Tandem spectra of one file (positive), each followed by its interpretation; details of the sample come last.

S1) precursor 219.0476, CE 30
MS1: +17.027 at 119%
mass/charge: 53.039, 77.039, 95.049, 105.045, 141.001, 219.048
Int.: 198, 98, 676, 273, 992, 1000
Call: [M+H]+ of C12H10O2S, probably Diphenylsulfone, O=S(=O)(c1ccccc1)c1ccccc1. Class: Benzene and substituted derivatives. It comes off at 14.3 min.
Assigned peaks: 53.039: C4H5+; 77.039: C6H5+ phenyl; 95.049: C6H7O+; 141.001: C6H5O2S+ (*S(=O)(=O)c1ccccc1); 219.048: precursor
Chance of each structure for C12H10O2S [M+H]+: Diphenylsulfone, O=S(=O)(c1ccccc1)c1ccccc1, p=90%; other, p=10%

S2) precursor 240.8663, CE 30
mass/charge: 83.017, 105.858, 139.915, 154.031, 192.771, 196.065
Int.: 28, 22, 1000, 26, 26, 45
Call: Reads as inorganic or metal-containing ion. It comes off at 14.3 min.

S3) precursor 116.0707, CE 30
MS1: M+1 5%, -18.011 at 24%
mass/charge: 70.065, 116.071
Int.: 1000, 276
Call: Ion C5H10NO2+, likely [M+H]+ of C5H9NO2; structure open. Class: Carboxylic acids and derivatives. This scan alone may not settle the call. It comes off at 14.3 min.
Assigned peaks: 70.065: C4H8N+ loss of CH2O2; 116.071: precursor
Chance of each structure for C5H9NO2 [M+H]+: Proline, O=C(O)C1CCCN1, p=32%; other, p=68%

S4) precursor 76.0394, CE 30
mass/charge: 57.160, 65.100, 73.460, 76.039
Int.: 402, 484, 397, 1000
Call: Tentative composition C2H6NO2+. This scan alone may not settle the call. It comes off at 14.3 min.

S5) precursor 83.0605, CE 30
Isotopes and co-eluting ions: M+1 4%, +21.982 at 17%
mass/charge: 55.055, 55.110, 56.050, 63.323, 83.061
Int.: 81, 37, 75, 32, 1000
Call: Ion C4H7N2+, likely [M+H]+ of C4H6N2; structure open. It comes off at 14.3 min.

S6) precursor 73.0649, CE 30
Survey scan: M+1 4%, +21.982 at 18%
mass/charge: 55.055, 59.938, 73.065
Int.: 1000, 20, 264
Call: Composition C4H9O+; not identified further. It comes off at 14.3 min.
Assigned peaks: 55.055: C4H7+ loss of H2O; 73.065: precursor
Chance of each structure for C4H8O [M+H]+: 2-methylpropanal, CC(C)C=O, p=14%; Butanone, CCC(C)=O, p=7%; Butanal, CCCC=O, p=3%; other, p=76%

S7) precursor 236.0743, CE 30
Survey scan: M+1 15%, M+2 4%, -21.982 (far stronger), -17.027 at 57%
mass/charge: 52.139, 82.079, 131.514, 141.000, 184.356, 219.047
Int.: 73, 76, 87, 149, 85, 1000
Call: Composition C12H14NO2S+; not identified further. It comes off at 14.3 min.
Assigned peaks: 141.000: C6H5O2S+ loss of C6H9N; 219.047: C12H11O2S+ loss of NH3

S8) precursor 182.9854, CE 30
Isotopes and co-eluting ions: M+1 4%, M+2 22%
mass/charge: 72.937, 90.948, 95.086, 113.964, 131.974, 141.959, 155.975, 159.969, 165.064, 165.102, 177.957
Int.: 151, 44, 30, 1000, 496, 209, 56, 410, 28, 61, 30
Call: Reads as inorganic or metal-containing ion. It comes off at 14.3 min.

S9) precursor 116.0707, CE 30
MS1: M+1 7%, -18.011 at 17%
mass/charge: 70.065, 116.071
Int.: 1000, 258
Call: Ion C5H10NO2+, likely [M+H]+ of C5H9NO2; structure open. Class: Carboxylic acids and derivatives. This scan alone may not settle the call. It comes off at 14.3 min.
Assigned peaks: 70.065: C4H8N+ loss of CH2O2; 116.071: precursor
Chance of each structure for C5H9NO2 [M+H]+: Proline, O=C(O)C1CCCN1, p=32%; other, p=68%

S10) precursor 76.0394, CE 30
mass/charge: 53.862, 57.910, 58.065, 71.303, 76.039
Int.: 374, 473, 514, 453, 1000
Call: Tentative composition C2H6NO2+. This scan alone may not settle the call. Some main peaks are unassigned, so the spectrum may be mixed. It comes off at 14.4 min.

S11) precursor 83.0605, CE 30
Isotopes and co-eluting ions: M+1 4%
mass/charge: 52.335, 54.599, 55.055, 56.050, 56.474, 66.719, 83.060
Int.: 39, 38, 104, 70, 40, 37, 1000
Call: Ion C4H7N2+, likely [M+H]+ of C4H6N2; structure open. It comes off at 14.4 min.

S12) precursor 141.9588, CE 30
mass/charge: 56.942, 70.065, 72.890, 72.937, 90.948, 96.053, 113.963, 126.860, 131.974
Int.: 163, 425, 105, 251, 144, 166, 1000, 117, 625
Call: Reads as inorganic or metal-containing ion. The spectrum may be mixed. It comes off at 14.4 min.

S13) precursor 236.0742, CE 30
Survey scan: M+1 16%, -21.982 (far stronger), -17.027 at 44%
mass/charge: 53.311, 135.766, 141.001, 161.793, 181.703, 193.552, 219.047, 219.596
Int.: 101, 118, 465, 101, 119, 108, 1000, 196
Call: Best structure, with high confidence: Diphenylsulfone, O=S(=O)(c1ccccc1)c1ccccc1 (C12H10O2S, [M+NH4]+). Class: Benzene and substituted derivatives. It comes off at 14.4 min.
Assigned peaks: 141.001: C6H5O2S+ (*S(=O)(=O)c1ccccc1); 219.047: C12H11O2S+ loss of NH3
Chance of each structure for C12H10O2S [M+NH4]+: Diphenylsulfone, O=S(=O)(c1ccccc1)c1ccccc1, p=95%; other, p=5%

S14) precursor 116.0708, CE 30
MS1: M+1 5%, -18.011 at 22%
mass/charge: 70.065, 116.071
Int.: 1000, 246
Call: Ion C5H10NO2+, likely [M+H]+ of C5H9NO2; structure open. Class: Carboxylic acids and derivatives. This scan alone may not settle the call. It comes off at 14.4 min.
Assigned peaks: 70.065: C4H8N+ loss of CH2O2; 116.071: precursor
Chance of each structure for C5H9NO2 [M+H]+: Proline, O=C(O)C1CCCN1, p=32%; other, p=68%

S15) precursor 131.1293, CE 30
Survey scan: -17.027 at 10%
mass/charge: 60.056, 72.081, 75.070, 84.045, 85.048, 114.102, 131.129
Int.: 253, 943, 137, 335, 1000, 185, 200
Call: Tentatively Agmatine, N=C(N)NCCCCN (C5H14N4, [M+H]+). It comes off at 14.4 min.

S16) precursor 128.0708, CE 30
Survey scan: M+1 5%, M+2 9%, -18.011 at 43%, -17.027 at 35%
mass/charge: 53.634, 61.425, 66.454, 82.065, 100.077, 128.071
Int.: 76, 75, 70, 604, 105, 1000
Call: Composition C6H10NO2+; not identified further. Class: Carboxylic acids and derivatives. This scan alone may not settle the call. It comes off at 14.4 min.
Assigned peaks: 82.065: C5H8N+ loss of CH2O2; 100.077: C5H10NO+ loss of CO; 128.071: precursor

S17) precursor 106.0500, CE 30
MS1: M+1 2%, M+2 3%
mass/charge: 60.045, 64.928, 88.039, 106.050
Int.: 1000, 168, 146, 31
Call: Tentatively SERINE, NC(CO)C(=O)O (C3H7NO3, [M+H]+). Class: Carboxylic acids and derivatives. It comes off at 14.4 min.
Assigned peaks: 60.045: C2H6NO+ loss of CH2O2; 88.039: C3H6NO2+ loss of H2O; 106.050: precursor
Chance of each structure for C3H7NO3 [M+H]+: SERINE, NC(CO)C(=O)O, p=62%; other, p=38%

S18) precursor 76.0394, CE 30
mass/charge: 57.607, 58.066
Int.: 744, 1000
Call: Tentative composition C2H6NO2+. This scan alone may not settle the call. Some main peaks are unassigned, so the spectrum may be mixed. It comes off at 14.4 min.

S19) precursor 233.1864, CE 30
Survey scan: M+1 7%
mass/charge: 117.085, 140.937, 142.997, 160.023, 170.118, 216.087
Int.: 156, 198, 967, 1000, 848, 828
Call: Tentative composition C11H25N2O3+. Some main peaks are unassigned, so the spectrum may be mixed. It comes off at 14.4 min.

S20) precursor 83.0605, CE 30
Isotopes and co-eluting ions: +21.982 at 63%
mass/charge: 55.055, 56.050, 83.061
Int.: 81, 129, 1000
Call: Ion C4H7N2+, likely [M+H]+ of C4H6N2; structure open. It comes off at 14.4 min.
Assigned peaks: 56.050: C3H6N+ loss of HCN; 83.061: precursor
Chance of each structure for C4H6N2 [M+H]+: Fomepizole, Cc1cn[nH]c1, p=21%; 4-methylimidazole, Cc1cnc[nH]1, p=5%; N-methylpyrazole, Cn1cccn1, p=4%; 5-methyl-1H-pyrazole, Cc1ccn[nH]1, p=3%; 1-Methylimidazole, Cn1ccnc1, p=3%; other, p=64%

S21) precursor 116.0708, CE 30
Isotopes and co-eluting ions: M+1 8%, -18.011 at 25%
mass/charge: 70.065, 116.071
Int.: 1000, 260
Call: [M+H]+ of C5H9NO2, probably Proline, O=C(O)C1CCCN1. Class: Carboxylic acids and derivatives. This scan alone may not settle the call. It comes off at 14.4 min.
Assigned peaks: 70.065: C4H8N+ pyrrolinium (proline/pyrrolidine immonium); 116.071: precursor
Chance of each structure for C5H9NO2 [M+H]+: Proline, O=C(O)C1CCCN1, p=84%; other, p=16%

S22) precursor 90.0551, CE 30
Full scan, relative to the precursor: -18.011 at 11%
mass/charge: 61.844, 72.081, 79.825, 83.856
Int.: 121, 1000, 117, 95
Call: Composition C3H8NO2+; not identified further. This scan alone may not settle the call. Some main peaks are unassigned, so the spectrum may be mixed. It comes off at 14.5 min.

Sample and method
Sample origin: Arabidopsis thaliana
MS platform: Thermo Q Exactive HF hybrid Orbitrap
Sample: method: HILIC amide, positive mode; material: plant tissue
Dataset: Arabidopsis Nit1 knockout metabolomics
